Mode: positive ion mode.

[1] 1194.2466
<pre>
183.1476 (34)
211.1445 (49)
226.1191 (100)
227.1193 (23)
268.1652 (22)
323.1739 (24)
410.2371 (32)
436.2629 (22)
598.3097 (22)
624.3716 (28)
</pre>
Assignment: Unknown. RT = 5.0 min

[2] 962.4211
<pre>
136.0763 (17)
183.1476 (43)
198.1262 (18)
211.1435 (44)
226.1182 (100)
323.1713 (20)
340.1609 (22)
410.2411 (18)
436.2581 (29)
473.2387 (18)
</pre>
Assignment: Small ions: 136.0763 C8H10NO+. RT = 5.0 min

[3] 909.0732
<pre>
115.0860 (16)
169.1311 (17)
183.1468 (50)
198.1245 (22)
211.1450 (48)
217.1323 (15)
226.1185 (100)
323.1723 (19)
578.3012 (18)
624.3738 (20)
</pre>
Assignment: Small ions: 115.0860 C5H11N2O+. RT = 5.1 min

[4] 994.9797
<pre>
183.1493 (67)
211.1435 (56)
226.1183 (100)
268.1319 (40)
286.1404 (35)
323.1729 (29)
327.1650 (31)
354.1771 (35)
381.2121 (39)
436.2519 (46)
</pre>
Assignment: No confident match or formula. RT = 5.2 min

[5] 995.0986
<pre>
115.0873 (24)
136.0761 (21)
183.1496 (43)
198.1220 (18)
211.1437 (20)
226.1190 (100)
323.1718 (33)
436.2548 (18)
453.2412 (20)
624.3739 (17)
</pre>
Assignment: Small ions: 136.0761 C8H10NO+, 115.0873 C5H11N2O+. RT = 5.3 min

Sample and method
Species: Homo sapiens
MS platform: maXis
Sample metadata: method: positive ESI, C18 RP-UPLC, maXis Impact, 5 uL injection; clinical group: healthy; extract: methanol-water (4:1); material: breast milk
Keywords: breast milk, GNPS, SEED CMI
Accession: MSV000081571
